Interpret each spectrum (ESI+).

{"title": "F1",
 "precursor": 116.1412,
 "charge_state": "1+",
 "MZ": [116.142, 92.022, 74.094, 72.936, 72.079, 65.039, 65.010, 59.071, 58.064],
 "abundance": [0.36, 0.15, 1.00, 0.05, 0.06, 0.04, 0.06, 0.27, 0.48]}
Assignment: Mass differences fit C3H6 to 74.094. Small ions: 72.079 C4H10N+, 58.064 C3H8N+. Elutes at 0.4 min.

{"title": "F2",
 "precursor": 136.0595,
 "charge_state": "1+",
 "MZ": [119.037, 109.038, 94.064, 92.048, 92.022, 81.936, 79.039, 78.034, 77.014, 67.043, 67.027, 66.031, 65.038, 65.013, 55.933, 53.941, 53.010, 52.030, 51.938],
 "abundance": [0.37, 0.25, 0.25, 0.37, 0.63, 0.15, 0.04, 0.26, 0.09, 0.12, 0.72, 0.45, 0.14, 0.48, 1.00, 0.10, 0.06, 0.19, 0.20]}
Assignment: Best ion formula, uncertain: C4H10NO4+. This scan alone may not settle the call. Some main peaks are unassigned, so the spectrum may be mixed. Elutes at 0.4 min.

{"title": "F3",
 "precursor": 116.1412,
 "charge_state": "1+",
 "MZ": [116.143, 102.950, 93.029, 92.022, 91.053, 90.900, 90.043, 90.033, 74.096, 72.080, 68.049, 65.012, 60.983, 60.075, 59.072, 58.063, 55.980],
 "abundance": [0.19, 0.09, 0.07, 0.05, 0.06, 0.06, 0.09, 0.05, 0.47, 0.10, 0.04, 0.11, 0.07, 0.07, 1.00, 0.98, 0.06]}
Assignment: Small ions: 74.096 C4H12N+, 72.080 C4H10N+, 58.063 C3H8N+. Elutes at 0.4 min.

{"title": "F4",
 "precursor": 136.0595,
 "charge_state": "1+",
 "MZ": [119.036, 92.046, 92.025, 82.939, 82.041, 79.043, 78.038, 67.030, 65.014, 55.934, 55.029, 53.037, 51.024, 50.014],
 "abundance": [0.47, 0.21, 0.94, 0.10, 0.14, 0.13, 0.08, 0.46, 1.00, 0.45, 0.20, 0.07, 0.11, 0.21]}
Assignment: Best ion formula, uncertain: C4H10NO4+. This scan alone may not settle the call. Some main peaks are unassigned, so the spectrum may be mixed. Elutes at 0.5 min.

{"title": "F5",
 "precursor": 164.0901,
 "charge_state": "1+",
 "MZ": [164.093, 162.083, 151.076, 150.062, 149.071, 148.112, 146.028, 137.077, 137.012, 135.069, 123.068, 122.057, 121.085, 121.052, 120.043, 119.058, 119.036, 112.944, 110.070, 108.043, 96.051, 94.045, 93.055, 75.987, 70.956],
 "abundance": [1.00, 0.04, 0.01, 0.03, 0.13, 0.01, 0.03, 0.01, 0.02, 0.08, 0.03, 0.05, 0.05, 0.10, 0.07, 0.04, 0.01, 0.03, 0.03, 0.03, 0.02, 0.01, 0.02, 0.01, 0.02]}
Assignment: Best ion formula, uncertain: C6H14NO4+. May be an in-source fragment. Elutes at 0.5 min.

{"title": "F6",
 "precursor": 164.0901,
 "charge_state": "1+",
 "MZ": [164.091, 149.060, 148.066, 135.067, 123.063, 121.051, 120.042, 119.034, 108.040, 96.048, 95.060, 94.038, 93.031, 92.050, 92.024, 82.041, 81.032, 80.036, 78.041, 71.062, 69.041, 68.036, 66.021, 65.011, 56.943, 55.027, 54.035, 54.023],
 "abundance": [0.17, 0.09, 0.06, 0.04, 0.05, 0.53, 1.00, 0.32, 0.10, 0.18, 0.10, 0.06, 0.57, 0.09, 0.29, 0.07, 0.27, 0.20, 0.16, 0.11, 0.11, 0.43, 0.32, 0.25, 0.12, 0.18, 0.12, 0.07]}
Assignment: Best ion formula, uncertain: C6H14NO4+. May be an in-source fragment. Elutes at 0.5 min.

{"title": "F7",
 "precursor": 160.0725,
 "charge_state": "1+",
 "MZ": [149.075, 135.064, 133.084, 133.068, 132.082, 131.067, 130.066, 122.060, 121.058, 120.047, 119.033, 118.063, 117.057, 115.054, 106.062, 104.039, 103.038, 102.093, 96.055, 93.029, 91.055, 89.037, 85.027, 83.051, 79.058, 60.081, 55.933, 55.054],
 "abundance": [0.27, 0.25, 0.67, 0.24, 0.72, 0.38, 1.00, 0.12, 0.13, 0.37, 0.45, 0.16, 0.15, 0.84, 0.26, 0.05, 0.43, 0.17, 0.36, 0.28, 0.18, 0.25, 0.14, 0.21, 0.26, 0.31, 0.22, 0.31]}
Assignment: Mass differences fit C2H2O to 118.063. Small ions: 103.038 C4H7O3+, 60.081 C3H10N+, 55.054 C4H7+. Elutes at 0.5 min.

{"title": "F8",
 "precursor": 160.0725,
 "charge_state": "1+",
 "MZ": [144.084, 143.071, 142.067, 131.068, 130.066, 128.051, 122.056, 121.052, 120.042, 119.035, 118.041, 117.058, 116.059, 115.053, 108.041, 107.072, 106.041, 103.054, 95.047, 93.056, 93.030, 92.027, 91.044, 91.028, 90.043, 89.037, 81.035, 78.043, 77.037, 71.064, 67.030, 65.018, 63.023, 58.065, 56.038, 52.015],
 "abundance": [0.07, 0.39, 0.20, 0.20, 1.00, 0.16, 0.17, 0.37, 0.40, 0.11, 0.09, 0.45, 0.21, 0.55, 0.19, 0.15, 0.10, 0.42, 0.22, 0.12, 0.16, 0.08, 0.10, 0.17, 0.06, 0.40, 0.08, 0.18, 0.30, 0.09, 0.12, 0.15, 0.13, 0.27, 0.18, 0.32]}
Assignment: Best ion formula, uncertain: C8H11NNaO+. This scan alone may not settle the call. Confidence 0.64. Elutes at 0.6 min.
Annotated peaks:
- 52.015 CH3NNa+
- 58.065 C3H8N+
- 63.023 C5H3+ (loss of C3H8NNaO)
- 93.030 C4H6NaO+ (loss of C4H5N)
- 103.054 C8H7+ (loss of H4NNaO)
- 108.041 C4H7NNaO+ (loss of C4H4)
- 120.042 C5H7NNaO+ (loss of C3H4)

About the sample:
Species: Antarctic bacteria
Acquired on: Agilent QTOF
Title: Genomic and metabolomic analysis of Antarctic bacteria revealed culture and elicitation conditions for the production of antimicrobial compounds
Keywords: Metabolome, Antarctic, Bacteria
